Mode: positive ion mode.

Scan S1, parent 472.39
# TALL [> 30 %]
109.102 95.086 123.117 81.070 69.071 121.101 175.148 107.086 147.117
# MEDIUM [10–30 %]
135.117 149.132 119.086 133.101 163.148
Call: Fragments with one fitting formula: 163.148 C12H19+, 149.132 C11H17+, 123.117 C9H15+, 119.086 C9H11+, 109.102 C8H13+, 107.086 C8H11+, 95.086 C7H11+, 81.070 C6H9+, 69.071 C5H9+. Elutes at 6.3 min.

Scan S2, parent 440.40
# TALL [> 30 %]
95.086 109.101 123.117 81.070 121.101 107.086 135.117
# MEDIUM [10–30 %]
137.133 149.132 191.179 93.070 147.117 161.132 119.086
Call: Fragments with one fitting formula: 161.132 C12H17+, 149.132 C11H17+, 137.133 C10H17+, 123.117 C9H15+, 119.086 C9H11+, 109.101 C8H13+, 107.086 C8H11+, 95.086 C7H11+, 93.070 C7H9+, 81.070 C6H9+. Elutes at 6.2 min.

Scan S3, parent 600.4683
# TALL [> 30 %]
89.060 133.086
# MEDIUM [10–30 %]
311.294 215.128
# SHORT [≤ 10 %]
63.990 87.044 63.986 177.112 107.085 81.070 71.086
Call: Fragments with one fitting formula: 89.060 C4H9O2+. Commonly read as 89.060 (polyethylene glycol unit), though other structures fit. Elutes at 6.6 min.

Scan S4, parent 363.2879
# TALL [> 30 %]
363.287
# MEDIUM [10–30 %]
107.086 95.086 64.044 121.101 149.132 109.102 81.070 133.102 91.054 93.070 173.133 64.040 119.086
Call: Fragments with one fitting formula: 173.133 C13H17+, 149.132 C11H17+, 119.086 C9H11+, 109.102 C8H13+, 107.086 C8H11+, 95.086 C7H11+, 93.070 C7H9+, 91.054 C7H7+, 81.070 C6H9+. Commonly read as 91.054 (benzyl or tropylium), though other structures fit. Elutes at 6.4 min.

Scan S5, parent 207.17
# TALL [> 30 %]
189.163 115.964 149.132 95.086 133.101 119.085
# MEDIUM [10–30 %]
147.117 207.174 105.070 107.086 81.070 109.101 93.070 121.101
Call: No confident match or formula. Elutes at 6.7 min.

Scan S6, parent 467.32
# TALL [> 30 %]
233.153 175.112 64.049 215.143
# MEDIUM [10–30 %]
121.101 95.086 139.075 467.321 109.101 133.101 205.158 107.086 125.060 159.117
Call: Fragments with one fitting formula: 159.117 C12H15+, 125.060 C7H9O2+, 109.101 C8H13+, 107.086 C8H11+, 95.086 C7H11+. Elutes at 6.1 min.

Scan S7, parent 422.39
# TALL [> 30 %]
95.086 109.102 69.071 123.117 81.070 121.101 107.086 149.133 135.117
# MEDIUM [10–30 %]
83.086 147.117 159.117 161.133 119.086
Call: Fragments with one fitting formula: 161.133 C12H17+, 159.117 C12H15+, 149.133 C11H17+, 123.117 C9H15+, 119.086 C9H11+, 109.102 C8H13+, 107.086 C8H11+, 95.086 C7H11+, 83.086 C6H11+, 81.070 C6H9+, 69.071 C5H9+. Elutes at 6.7 min.

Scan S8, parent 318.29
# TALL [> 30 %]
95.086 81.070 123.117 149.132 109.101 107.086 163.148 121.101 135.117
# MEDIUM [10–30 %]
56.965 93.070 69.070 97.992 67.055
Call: Fragments with one fitting formula: 163.148 C12H19+, 149.132 C11H17+, 123.117 C9H15+, 109.101 C8H13+, 107.086 C8H11+, 95.086 C7H11+, 93.070 C7H9+, 81.070 C6H9+, 69.070 C5H9+, 67.055 C5H7+. Elutes at 6.7 min.

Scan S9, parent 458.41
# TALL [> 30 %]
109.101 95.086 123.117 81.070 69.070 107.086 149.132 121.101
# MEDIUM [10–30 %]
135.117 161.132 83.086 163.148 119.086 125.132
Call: Fragments with one fitting formula: 163.148 C12H19+, 161.132 C12H17+, 149.132 C11H17+, 125.132 C9H17+, 123.117 C9H15+, 119.086 C9H11+, 109.101 C8H13+, 107.086 C8H11+, 95.086 C7H11+, 83.086 C6H11+, 81.070 C6H9+, 69.070 C5H9+. Elutes at 6.7 min.

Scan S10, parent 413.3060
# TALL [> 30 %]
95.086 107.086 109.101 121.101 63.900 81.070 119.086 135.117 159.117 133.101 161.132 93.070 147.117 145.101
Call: Fragments with one fitting formula: 161.132 C12H17+, 159.117 C12H15+, 145.101 C11H13+, 119.086 C9H11+, 109.101 C8H13+, 107.086 C8H11+, 95.086 C7H11+, 93.070 C7H9+, 81.070 C6H9+. Elutes at 6.5 min.

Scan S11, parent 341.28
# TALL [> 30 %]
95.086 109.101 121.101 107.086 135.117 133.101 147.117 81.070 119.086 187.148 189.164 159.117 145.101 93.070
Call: Fragments with one fitting formula: 119.086 C9H11+, 109.101 C8H13+, 107.086 C8H11+, 95.086 C7H11+, 93.070 C7H9+, 81.070 C6H9+. Elutes at 6.5 min.

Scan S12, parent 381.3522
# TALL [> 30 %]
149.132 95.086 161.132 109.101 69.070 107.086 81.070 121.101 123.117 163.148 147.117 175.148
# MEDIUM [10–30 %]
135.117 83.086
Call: Fragments with one fitting formula: 163.148 C12H19+, 161.132 C12H17+, 149.132 C11H17+, 123.117 C9H15+, 109.101 C8H13+, 107.086 C8H11+, 95.086 C7H11+, 83.086 C6H11+, 81.070 C6H9+, 69.070 C5H9+. Elutes at 6.7 min.

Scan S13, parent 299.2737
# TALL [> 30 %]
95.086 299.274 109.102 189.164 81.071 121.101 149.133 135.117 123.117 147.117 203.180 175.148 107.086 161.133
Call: Fragments with one fitting formula: 161.133 C12H17+, 149.133 C11H17+, 123.117 C9H15+, 109.102 C8H13+, 107.086 C8H11+, 95.086 C7H11+, 81.071 C6H9+. Elutes at 6.7 min.

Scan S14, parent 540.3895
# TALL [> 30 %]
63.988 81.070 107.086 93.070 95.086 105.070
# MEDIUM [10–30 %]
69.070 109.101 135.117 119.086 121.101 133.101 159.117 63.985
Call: Fragments with one fitting formula: 159.117 C12H15+, 119.086 C9H11+, 109.101 C8H13+, 107.086 C8H11+, 105.070 C8H9+, 95.086 C7H11+, 93.070 C7H9+, 81.070 C6H9+, 69.070 C5H9+. Elutes at 6.2 min.

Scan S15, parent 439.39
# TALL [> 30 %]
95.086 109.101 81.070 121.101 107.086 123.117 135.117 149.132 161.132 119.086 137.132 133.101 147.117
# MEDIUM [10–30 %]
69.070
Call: Fragments with one fitting formula: 161.132 C12H17+, 149.132 C11H17+, 137.132 C10H17+, 123.117 C9H15+, 119.086 C9H11+, 109.101 C8H13+, 107.086 C8H11+, 95.086 C7H11+, 81.070 C6H9+, 69.070 C5H9+. Elutes at 6.4 min.

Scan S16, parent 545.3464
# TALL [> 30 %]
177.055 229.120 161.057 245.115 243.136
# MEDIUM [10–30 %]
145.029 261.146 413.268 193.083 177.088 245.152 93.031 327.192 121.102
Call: Unknown. Elutes at 6.2 min.

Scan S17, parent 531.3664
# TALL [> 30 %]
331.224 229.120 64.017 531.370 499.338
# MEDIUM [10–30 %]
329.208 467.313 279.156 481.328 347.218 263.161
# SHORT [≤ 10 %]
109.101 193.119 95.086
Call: Fragments with one fitting formula: 109.101 C8H13+, 95.086 C7H11+. Elutes at 6.1 min.

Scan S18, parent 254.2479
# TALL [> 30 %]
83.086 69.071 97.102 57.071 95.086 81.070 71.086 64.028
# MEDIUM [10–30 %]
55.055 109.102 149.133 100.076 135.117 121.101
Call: Fragments with one fitting formula: 109.102 C8H13+, 100.076 C5H10NO+, 97.102 C7H13+, 95.086 C7H11+, 83.086 C6H11+, 81.070 C6H9+, 71.086 C5H11+, 69.071 C5H9+. Elutes at 6.5 min.

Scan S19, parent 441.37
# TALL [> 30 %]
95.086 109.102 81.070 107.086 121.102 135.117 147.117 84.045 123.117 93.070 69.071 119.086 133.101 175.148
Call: Fragments with one fitting formula: 123.117 C9H15+, 119.086 C9H11+, 109.102 C8H13+, 107.086 C8H11+, 95.086 C7H11+, 93.070 C7H9+, 84.045 C4H6NO+, 81.070 C6H9+, 69.071 C5H9+. Commonly read as 84.045 (glutamate or glutamine fragment), though other structures fit. Elutes at 6.5 min.

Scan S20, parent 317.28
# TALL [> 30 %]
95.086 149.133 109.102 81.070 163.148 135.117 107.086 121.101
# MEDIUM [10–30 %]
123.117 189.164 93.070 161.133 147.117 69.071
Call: Fragments with one fitting formula: 123.117 C9H15+, 109.102 C8H13+, 107.086 C8H11+, 95.086 C7H11+, 93.070 C7H9+, 81.070 C6H9+, 69.071 C5H9+. Elutes at 6.7 min.

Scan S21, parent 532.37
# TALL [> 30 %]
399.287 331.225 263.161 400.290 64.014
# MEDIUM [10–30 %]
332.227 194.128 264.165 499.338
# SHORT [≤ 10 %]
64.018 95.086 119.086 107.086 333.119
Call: Fragments with one fitting formula: 119.086 C9H11+, 107.086 C8H11+, 95.086 C7H11+, 64.018 C4H2N+. Elutes at 6.2 min.

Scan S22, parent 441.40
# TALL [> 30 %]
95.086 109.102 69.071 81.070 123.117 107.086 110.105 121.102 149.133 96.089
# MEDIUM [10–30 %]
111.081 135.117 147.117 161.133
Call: Ion formula probably C31H51O+. What was isolated is the M+2 isotope of that ion. Elutes at 6.7 min.

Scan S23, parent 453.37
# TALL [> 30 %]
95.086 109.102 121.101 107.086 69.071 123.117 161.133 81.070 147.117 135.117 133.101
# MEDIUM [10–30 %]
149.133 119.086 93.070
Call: Fragments with one fitting formula: 161.133 C12H17+, 149.133 C11H17+, 123.117 C9H15+, 119.086 C9H11+, 109.102 C8H13+, 107.086 C8H11+, 95.086 C7H11+, 93.070 C7H9+, 81.070 C6H9+, 69.071 C5H9+. Elutes at 6.3 min.

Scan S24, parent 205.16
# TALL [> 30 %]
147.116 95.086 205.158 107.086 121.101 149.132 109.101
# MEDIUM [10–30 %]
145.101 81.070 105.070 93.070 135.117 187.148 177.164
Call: Fragments with one fitting formula: 145.101 C11H13+, 109.101 C8H13+, 107.086 C8H11+, 105.070 C8H9+, 95.086 C7H11+, 93.070 C7H9+, 81.070 C6H9+. Elutes at 6.7 min.

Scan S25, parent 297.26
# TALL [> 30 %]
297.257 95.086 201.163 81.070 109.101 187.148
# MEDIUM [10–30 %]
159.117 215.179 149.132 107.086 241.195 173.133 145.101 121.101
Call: Possibly a dimer of the ion at 149.132. Fragments with one fitting formula: 109.101 C8H13+, 95.086 C7H11+, 81.070 C6H9+. Elutes at 6.7 min.

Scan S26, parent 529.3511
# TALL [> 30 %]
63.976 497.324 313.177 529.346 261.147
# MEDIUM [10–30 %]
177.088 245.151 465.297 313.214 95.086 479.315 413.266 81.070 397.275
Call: Fragments with one fitting formula: 95.086 C7H11+, 81.070 C6H9+. Elutes at 6.1 min.

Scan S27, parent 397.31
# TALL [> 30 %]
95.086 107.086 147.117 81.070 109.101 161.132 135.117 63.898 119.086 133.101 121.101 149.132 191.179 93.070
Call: Fragments with one fitting formula: 161.132 C12H17+, 149.132 C11H17+, 119.086 C9H11+, 109.101 C8H13+, 107.086 C8H11+, 95.086 C7H11+, 93.070 C7H9+, 81.070 C6H9+. Elutes at 6.3 min.

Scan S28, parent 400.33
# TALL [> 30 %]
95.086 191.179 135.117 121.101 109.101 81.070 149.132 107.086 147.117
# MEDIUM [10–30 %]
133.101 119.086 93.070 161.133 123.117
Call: Ion formula probably C27H43O2+. What was isolated is the M+1 isotope of that ion. Elutes at 6.3 min.

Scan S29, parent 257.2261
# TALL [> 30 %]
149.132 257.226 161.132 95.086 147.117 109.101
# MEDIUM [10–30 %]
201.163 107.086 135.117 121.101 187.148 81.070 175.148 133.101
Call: Fragments with one fitting formula: 109.101 C8H13+, 107.086 C8H11+, 95.086 C7H11+, 81.070 C6H9+. Elutes at 6.7 min.

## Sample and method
Species: Euphorbiaceae
Acquired on: Q-Exactive Plus
Preparation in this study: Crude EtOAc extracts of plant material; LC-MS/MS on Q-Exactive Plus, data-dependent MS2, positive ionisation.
Extract: ethyl acetate
Method: Q-Exactive Plus, ddMS2, positive mode
Setting: New Caledonia
Material: plant crude extract
Dataset: New Caledonian Euphorbiaceae part2
Accession: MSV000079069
